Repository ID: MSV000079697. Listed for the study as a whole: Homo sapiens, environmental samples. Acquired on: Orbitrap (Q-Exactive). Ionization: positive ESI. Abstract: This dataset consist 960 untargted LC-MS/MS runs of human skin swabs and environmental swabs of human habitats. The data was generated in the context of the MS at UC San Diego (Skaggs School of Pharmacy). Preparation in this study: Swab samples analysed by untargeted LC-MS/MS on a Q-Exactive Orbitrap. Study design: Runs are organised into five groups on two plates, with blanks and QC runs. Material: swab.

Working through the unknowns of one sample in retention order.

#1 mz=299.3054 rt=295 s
81.0704 | 1%
85.1017 | 1%
95.0860 | 2%
109.1014 | 1%
211.2055 | 2%
240.2319 | 7% C15H30NO+ loss of C3H9N
268.2633 | 100% C17H34NO+ loss of CH5N
269.2666 | 24%
270.2697 | 2%
282.2788 | 14% C18H36NO+ loss of NH3
283.2824 | 4%
299.3054 | 40% C18H39N2O+ (precursor)
Interpretation: [M+H]+ of C18H38N2O; a weak lead is N-[3-(methylamino)propyl]tetradecanamide, CCCCCCCCCCCCCC(=O)NCCCNC or something close to it.
Ranked candidates for C18H38N2O [M+H]+: N-[3-(methylamino)propyl]tetradecanamide, CCCCCCCCCCCCCC(=O)NCCCNC (0.50); other (0.50)

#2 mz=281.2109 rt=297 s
79.0548 | 10% C6H7+
81.0705 | 22% C6H9+
83.0861 | 12% C6H11+ loss of C11H18O3
93.0703 | 18% C7H9+ loss of C10H20O3
95.0496 | 14% C6H7O+ loss of C11H22O2
95.0860 | 25% C7H11+ loss of C10H18O3
97.1017 | 12% C7H13+ loss of C10H16O3
99.0809 | 26% C6H11O+ loss of C11H18O2
107.0859 | 18% C8H11+ loss of C9H18O3
109.1015 | 20% C8H13+ loss of C9H16O3
119.0858 | 10% C9H11+ loss of C8H18O3
121.1014 | 11%
125.0963 | 10%
137.0961 | 18% C9H13O+ loss of C8H16O2
147.1169 | 11% C11H15+ loss of C6H14O3
151.1118 | 40% C10H15O+ loss of C7H14O2
207.0652 | 40%
225.0756 | 68%
226.0792 | 9%
263.2003 | 60% C17H27O2+ loss of H2O
264.2036 | 14%
281.2109 | 100% C17H29O3+ (precursor)
Interpretation: Likely formula C17H28O3 ([M+H]+, ion C17H29O3+).
Ranked candidates for C17H28O3 [M+H]+: 5-Pentyl-2-furanoctanoic acid, CCCCCc1ccc(CCCCCCCC(=O)O)o1 (0.33); other (0.67)

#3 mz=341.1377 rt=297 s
81.0705 | 6% C6H9+
93.0704 | 4% C7H9+
95.0860 | 7% C7H11+
99.0808 | 4%
107.0494 | 3%
107.0859 | 5% C8H11+
109.1015 | 6% C8H13+
121.0650 | 5% C8H9O+
121.1013 | 4%
125.0964 | 4%
137.0963 | 3%
141.0182 | 3%
165.0183 | 91% C8H5O4+ loss of C12H16O
166.0216 | 9%
183.0289 | 100% C8H7O5+ loss of C12H14
184.0322 | 12%
191.0338 | 7% C10H7O4+ loss of C10H14O
259.1691 | 13%
260.1729 | 5%
285.0756 | 78% C16H13O5+ loss of C4H8
286.0791 | 17%
341.1384 | 4% C20H21O5+ (precursor)
Interpretation: [M+H]+ of C20H20O5; probably 6-Prenylnaringenin, CC(C)=CCc1c(O)cc2c(c1O)C(=O)CC(c1ccc(O)cc1)O2 or a near isomer. Class: Flavonoids.
Ranked candidates for C20H20O5 [M+H]+: 8-Prenylnaringenin, CC(C)=CCc1c(O)cc(O)c2c1OC(c1ccc(O)cc1)CC2=O (0.30); 6-Prenylnaringenin, CC(C)=CCc1c(O)cc2c(c1O)C(=O)CC(c1ccc(O)cc1)O2 (0.21); other (0.49)

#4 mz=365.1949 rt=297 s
81.0705 | 6% C6H9+
93.0704 | 5% C7H9+
95.0861 | 5% C7H11+
99.0808 | 5% C6H11O+
107.0858 | 6% C8H11+
109.1016 | 5% C8H13+
125.0962 | 6%
133.1013 | 5%
167.0339 | 6% C8H7O4+ loss of C10H23NaO2
179.0701 | 6% C10H11O3+ loss of C8H19NaO3
193.1224 | 19% C12H17O2+ loss of C6H13NaO4
207.0652 | 38%
208.0683 | 5%
221.0808 | 43%
222.0843 | 6%
223.0962 | 9% C12H15O4+ loss of C6H15NaO2
225.0757 | 100% C11H13O5+ loss of C7H17NaO
226.0789 | 14%
277.1432 | 5% C16H21O4+ loss of C2H9NaO2
279.1231 | 6%
281.1381 | 20% C15H21O5+ loss of C3H9NaO
293.2109 | 10%
Interpretation: Best ion formula, uncertain: C18H30NaO6+. A better scan would help confirm this.

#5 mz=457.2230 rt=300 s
81.0705 | 94% C6H9+
83.0861 | 46% C6H11+
93.0704 | 100% C7H9+
95.0860 | 94% C7H11+
97.0653 | 45% C6H9O+
99.0445 | 46% C5H7O2+
105.0702 | 40% C8H9+
107.0859 | 91% C8H11+
109.0652 | 40% C7H9O+
109.1016 | 81% C8H13+
111.0820 | 56%
119.0858 | 56% C9H11+
121.1014 | 67%
123.0806 | 45%
125.0978 | 58%
133.1014 | 61%
135.1169 | 49% C10H15+
145.1015 | 41% C11H13+
147.1187 | 50%
149.0981 | 48%
183.1040 | 49%
439.2203 | 51%
Interpretation: Best ion formula, uncertain: C26H33O7+.

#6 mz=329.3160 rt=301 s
81.0704 | 1%
95.0860 | 2%
109.1015 | 1%
173.1172 | 1%
211.2058 | 1%
268.2633 | 100% C17H34NO+ loss of C2H7NO
269.2666 | 24%
270.2698 | 2%
329.3159 | 11% C19H41N2O2+ (precursor)
Interpretation: [M+H]+ of C19H40N2O2; probably N,N-dimethyl-3-(tetradecanoylamino)propan-1-amine oxide, CCCCCCCCCCCCCC(=O)NCCC[N+](C)(C)[O-] or a near isomer.
Ranked candidates for C19H40N2O2 [M+H]+: N,N-dimethyl-3-(tetradecanoylamino)propan-1-amine oxide, CCCCCCCCCCCCCC(=O)NCCC[N+](C)(C)[O-] (0.72); other (0.28)

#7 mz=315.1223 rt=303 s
95.0495 | 1%
105.0338 | 21% C7H5O+
106.0371 | 2%
149.0596 | 100% C9H9O2+ loss of C9H10O3
150.0629 | 12%
Interpretation: [M+H]+ of C18H18O5; probably Diethylene glycol dibenzoate, O=C(OCCOCCOC(=O)c1ccccc1)c1ccccc1 or a near isomer.
Ranked candidates for C18H18O5 [M+H]+: Diethylene glycol dibenzoate, O=C(OCCOCCOC(=O)c1ccccc1)c1ccccc1 (0.42); other (0.58)

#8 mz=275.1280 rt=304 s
79.0549 | 2%
81.0705 | 2%
93.0703 | 3%
95.0860 | 2%
99.0808 | 2%
105.0703 | 2%
107.0859 | 2%
109.1015 | 1%
119.0856 | 1%
121.1014 | 4%
133.1011 | 2%
135.1168 | 2%
179.0341 | 2%
179.0699 | 2%
191.0699 | 2%
203.0701 | 2%
219.0651 | 100% C12H11O4+ loss of C4H8
220.0685 | 16%
221.0810 | 18% C12H13O4+ loss of C4H6
241.0857 | 1%
259.0962 | 6% C15H15O4+ loss of CH4
275.1276 | 16% C16H19O4+ (precursor)
Interpretation: Likely formula C16H18O4 ([M+H]+, ion C16H19O4+).

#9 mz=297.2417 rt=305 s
79.0548 | 23% C6H7+
81.0705 | 100% C6H9+
83.0861 | 45% C6H11+
93.0704 | 41% C7H9+
95.0860 | 98% C7H11+
97.1016 | 48% C7H13+
99.0811 | 29% C6H11O+ loss of C12H22O2
99.0932 | 43%
100.0762 | 23%
107.0859 | 36% C8H11+ loss of C10H22O3
109.1015 | 54% C8H13+ loss of C10H20O3
119.0872 | 23%
121.1014 | 60%
123.1170 | 35% C9H15+ loss of C9H18O3
125.0978 | 20%
133.1013 | 27%
135.1169 | 36% C10H15+ loss of C8H18O3
141.1273 | 29% C9H17O+ loss of C9H16O2
147.1168 | 28% C11H15+ loss of C7H18O3
240.2319 | 21%
268.2633 | 76%
279.2363 | 49%
Interpretation: The ion is C18H33O3+. A better scan would help confirm this.

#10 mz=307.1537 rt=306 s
81.0705 | 15% C6H9+
85.0653 | 7% C5H9O+
93.0704 | 9% C7H9+
95.0860 | 16% C7H11+
99.0809 | 17% C6H11O+
105.0702 | 7% C8H9+
107.0859 | 10% C8H11+
109.1015 | 10% C8H13+ loss of C9H10O5
121.1013 | 8%
123.0807 | 9%
133.1013 | 7%
151.1118 | 7% C10H15O+ loss of C7H8O4
153.0909 | 7% C9H13O2+ loss of C8H10O3
167.0339 | 68% C8H7O4+ loss of C9H16O
168.0373 | 7%
191.1068 | 8% C12H15O2+ loss of C5H8O3
193.1223 | 21% C12H17O2+ loss of C5H6O3
223.0965 | 100% C12H15O4+ loss of C5H8O
224.0998 | 17%
251.0916 | 7% C13H15O5+ loss of C4H8
289.1795 | 8%
291.1954 | 25%
Interpretation: Best ion formula, uncertain: C17H23O5+.

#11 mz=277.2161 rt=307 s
79.0548 | 34% C6H7+ loss of C12H22O2
81.0705 | 47% C6H9+ loss of C12H20O2
91.0547 | 16% C7H7+ loss of C11H22O2
93.0704 | 66% C7H9+ loss of C11H20O2
95.0860 | 49% C7H11+ loss of C11H18O2
105.0702 | 19% C8H9+ loss of C10H20O2
107.0859 | 51% C8H11+ loss of C10H18O2
109.1015 | 30% C8H13+ loss of C10H16O2
119.0857 | 20% C9H11+ loss of C9H18O2
121.1014 | 57%
133.1012 | 22%
135.1169 | 59% C10H15+ loss of C8H14O2
147.1168 | 20% C11H15+ loss of C7H14O2
149.0233 | 17%
149.1325 | 27% C11H17+ loss of C7H12O2
151.1117 | 15% C10H15O+ loss of C8H14O
159.1168 | 12% C12H15+ loss of C6H14O2
161.1324 | 12% C12H17+ loss of C6H12O2
221.0808 | 100%
222.0843 | 18%
223.0603 | 23%
277.2159 | 69% C18H29O2+ (precursor)
Interpretation: The ion is C18H29O2+.

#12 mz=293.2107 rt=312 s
81.0705 | 16% C6H9+
83.0861 | 9% C6H11+
93.0703 | 12% C7H9+
95.0496 | 12% C6H7O+ loss of C12H22O2
95.0860 | 18% C7H11+ loss of C11H18O3
105.0702 | 8% C8H9+ loss of C10H20O3
107.0858 | 13% C8H11+ loss of C10H18O3
109.1015 | 11% C8H13+ loss of C10H16O3
119.0857 | 10% C9H11+ loss of C9H18O3
121.1013 | 9%
125.0962 | 19%
133.1012 | 10%
137.0961 | 9% C9H13O+ loss of C9H16O2
149.0961 | 9% C10H13O+ loss of C8H16O2
151.1117 | 15% C10H15O+ loss of C8H14O2
181.0130 | 12%
199.0237 | 22%
237.0756 | 76%
238.0789 | 12%
275.2001 | 21% C18H27O2+ loss of H2O
277.2159 | 12%
293.2108 | 100% C18H29O3+ (precursor)
Interpretation: The ion is C18H29O3+.
Ranked candidates for C18H28O3 [M+H]+: etherolenic acid, CCC=CC=COC=CC=CCCCCCCCC(=O)O (0.05); 12,13(S)-EOTrE, CCC=CCC1OC1=CC=CCCCCCCCC(=O)O (0.04); colnelenic acid, CCC=CCC=CC=COC=CCCCCCCC(=O)O (0.03); other (0.88)

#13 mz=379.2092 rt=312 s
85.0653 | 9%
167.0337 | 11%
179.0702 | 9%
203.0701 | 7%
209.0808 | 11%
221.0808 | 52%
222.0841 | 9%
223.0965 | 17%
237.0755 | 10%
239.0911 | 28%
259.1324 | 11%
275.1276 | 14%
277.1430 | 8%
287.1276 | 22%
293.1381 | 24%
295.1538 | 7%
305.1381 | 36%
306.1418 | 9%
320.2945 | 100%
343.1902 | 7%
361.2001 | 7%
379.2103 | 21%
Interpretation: Best ion formula, uncertain: C19H32NaO6+. Another ion of the same compound would help confirm this.

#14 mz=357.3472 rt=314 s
95.0860 | 1%
296.2946 | 100% C19H38NO+ loss of C2H7NO
297.2978 | 26%
298.3006 | 2%
357.3472 | 11% C21H45N2O2+ (precursor)
Interpretation: [M+H]+ of C21H44N2O2; a weak lead is 3-(hexadecanoylamino)-N,N-dimethylpropan-1-amine oxide, CCCCCCCCCCCCCCCC(=O)NCCC[N+](C)(C)[O-] or something close to it.
Ranked candidates for C21H44N2O2 [M+H]+: 3-(hexadecanoylamino)-N,N-dimethylpropan-1-amine oxide, CCCCCCCCCCCCCCCC(=O)NCCC[N+](C)(C)[O-] (0.50); other (0.50)

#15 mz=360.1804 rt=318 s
105.0338 | 45% C7H5O+
106.0371 | 4%
163.0752 | 100% C10H11O2+ loss of C10H15NO3
164.0786 | 13%
221.0808 | 1%
293.1382 | 1%
Interpretation: Tentatively Di(propylene glycol) dibenzoate, CC(COCC(C)OC(=O)c1ccccc1)OC(=O)c1ccccc1 (C20H22O5, [M+NH4]+). Class: Benzene and substituted derivatives.
Ranked candidates for C20H22O5 [M+NH4]+: Di(propylene glycol) dibenzoate, CC(COCC(C)OC(=O)c1ccccc1)OC(=O)c1ccccc1 (0.63); 2-(2-benzoyloxypropoxy)propyl benzoate, CC(COC(=O)c1ccccc1)OCC(C)OC(=O)c1ccccc1 (0.14); 2-(1-benzoyloxypropan-2-yloxy)propyl benzoate, CC(COC(=O)c1ccccc1)OC(C)COC(=O)c1ccccc1 (0.06); 3-(3-benzoyloxypropoxy)propyl benzoate, O=C(OCCCOCCCOC(=O)c1ccccc1)c1ccccc1 (0.04); other (0.13)

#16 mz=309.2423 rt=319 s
79.0549 | 35% C6H7+
81.0705 | 100% C6H9+
83.0861 | 45% C6H11+
93.0704 | 63% C7H9+
95.0860 | 94% C7H11+
97.1016 | 40% C7H13+
99.0809 | 35% C6H11O+
105.0703 | 29% C8H9+
107.0859 | 60% C8H11+
109.1015 | 71% C8H13+
119.0857 | 31% C9H11+ loss of C10H22O3
121.1014 | 56%
123.1171 | 26% C9H15+ loss of C10H18O3
125.0962 | 37%
133.1012 | 39%
135.1169 | 43% C10H15+ loss of C9H18O3
147.1168 | 35% C11H15+ loss of C8H18O3
149.1326 | 26% C11H17+ loss of C8H16O3
151.1117 | 25% C10H15O+ loss of C9H18O2
161.1325 | 23% C12H17+ loss of C7H16O3
277.2161 | 64% C18H29O2+ loss of CH4O
279.2315 | 67% C18H31O2+ loss of CH2O
Interpretation: Tentatively the lipid MG 16:2 (C19H34O4, [M+H-H2O]+).

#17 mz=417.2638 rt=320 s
151.0389 | 4%
163.0388 | 4% C9H7O3+
177.0180 | 4%
193.0496 | 2%
195.0288 | 11% C9H7O5+
207.0655 | 3%
207.1016 | 8% C12H15O3+
219.0653 | 100% C12H11O4+ loss of C13H26O
219.0999 | 31%
220.0686 | 16%
220.1034 | 5%
233.0806 | 8% C13H13O4+ loss of C12H24O
237.0757 | 4%
273.1121 | 4%
275.1278 | 74% C16H19O4+ loss of C9H18O
275.1626 | 9%
276.1312 | 15%
276.1663 | 2%
293.1381 | 26% C16H21O5+ loss of C9H16
294.1414 | 6%
343.1901 | 2%
361.2013 | 2%
Interpretation: Likely formula C25H36O5 ([M+H]+, ion C25H37O5+).

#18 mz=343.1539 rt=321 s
95.0496 | 2%
105.0338 | 79% C7H5O+
106.0371 | 7%
163.0753 | 100% C10H11O2+ loss of C10H12O3
164.0786 | 13%
Interpretation: Tentatively Di(propylene glycol) dibenzoate, CC(COCC(C)OC(=O)c1ccccc1)OC(=O)c1ccccc1 (C20H22O5, [M+H]+). Class: Benzene and substituted derivatives.
Ranked candidates for C20H22O5 [M+H]+: Di(propylene glycol) dibenzoate, CC(COCC(C)OC(=O)c1ccccc1)OC(=O)c1ccccc1 (0.61); 2-(2-benzoyloxypropoxy)propyl benzoate, CC(COC(=O)c1ccccc1)OCC(C)OC(=O)c1ccccc1 (0.11); 3-(3-benzoyloxypropoxy)propyl benzoate, O=C(OCCCOCCCOC(=O)c1ccccc1)c1ccccc1 (0.10); 2-(1-benzoyloxypropan-2-yloxy)propyl benzoate, CC(COC(=O)c1ccccc1)OC(C)COC(=O)c1ccccc1 (0.09); other (0.09)

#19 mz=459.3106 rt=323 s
81.0705 | 83% C6H9+
83.0861 | 95% C6H11+
89.0603 | 100%
93.0704 | 73% C7H9+
95.0860 | 86% C7H11+
105.0704 | 42% C8H9+
107.0859 | 83% C8H11+
109.0652 | 37% C7H9O+
109.1015 | 70% C8H13+
119.0860 | 41% C9H11+
121.1014 | 63%
133.0861 | 49%
133.1012 | 39%
135.1170 | 51% C10H15+
147.1170 | 45% C11H15+
161.1328 | 37% C12H17+
363.3099 | 74%
407.2938 | 55%
423.2972 | 39%
425.3038 | 68%
441.3093 | 65%
443.3147 | 51%
Interpretation: Best ion formula, uncertain: C28H43O5+.

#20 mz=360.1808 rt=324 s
91.0547 | 1%
95.0495 | 1%
105.0338 | 42% C7H5O+
106.0371 | 3%
163.0753 | 100% C10H11O2+ loss of C10H15NO3
164.0786 | 13%
221.0809 | 2%
275.1277 | 1%
293.1380 | 3%
343.1902 | 1%
Interpretation: Tentatively Di(propylene glycol) dibenzoate, CC(COCC(C)OC(=O)c1ccccc1)OC(=O)c1ccccc1 (C20H22O5, [M+NH4]+). Class: Benzene and substituted derivatives.
Ranked candidates for C20H22O5 [M+NH4]+: Di(propylene glycol) dibenzoate, CC(COCC(C)OC(=O)c1ccccc1)OC(=O)c1ccccc1 (0.63); 2-(2-benzoyloxypropoxy)propyl benzoate, CC(COC(=O)c1ccccc1)OCC(C)OC(=O)c1ccccc1 (0.14); 2-(1-benzoyloxypropan-2-yloxy)propyl benzoate, CC(COC(=O)c1ccccc1)OC(C)COC(=O)c1ccccc1 (0.06); 3-(3-benzoyloxypropoxy)propyl benzoate, O=C(OCCCOCCCOC(=O)c1ccccc1)c1ccccc1 (0.04); other (0.13)

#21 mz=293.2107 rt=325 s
79.0549 | 3% C6H7+
81.0705 | 7% C6H9+
83.0862 | 3% C6H11+
93.0704 | 5% C7H9+
95.0497 | 4% C6H7O+ loss of C12H22O2
95.0860 | 7% C7H11+ loss of C11H18O3
99.0809 | 3% C6H11O+ loss of C12H18O2
105.0703 | 3% C8H9+ loss of C10H20O3
107.0859 | 5% C8H11+ loss of C10H18O3
109.0652 | 4% C7H9O+ loss of C11H20O2
109.1015 | 5% C8H13+ loss of C10H16O3
119.0858 | 4% C9H11+ loss of C9H18O3
121.1014 | 3%
133.1014 | 4%
135.1169 | 3% C10H15+ loss of C8H14O3
147.1168 | 3% C11H15+ loss of C7H14O3
151.1118 | 6% C10H15O+ loss of C8H14O2
167.0340 | 4%
223.0971 | 6%
239.0912 | 5%
277.2162 | 12%
293.2109 | 100% C18H29O3+ (precursor)
Interpretation: The ion is C18H29O3+. Class: Fatty Acyls.

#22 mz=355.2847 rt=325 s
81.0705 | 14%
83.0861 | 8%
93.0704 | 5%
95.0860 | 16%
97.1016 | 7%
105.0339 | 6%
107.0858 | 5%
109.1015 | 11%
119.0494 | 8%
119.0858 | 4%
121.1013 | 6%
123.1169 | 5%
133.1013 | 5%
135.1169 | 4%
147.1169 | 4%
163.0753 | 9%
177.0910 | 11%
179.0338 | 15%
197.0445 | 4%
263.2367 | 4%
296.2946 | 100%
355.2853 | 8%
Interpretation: The ion is C21H39O4+. Much of the strong signal is not assigned to this ion.
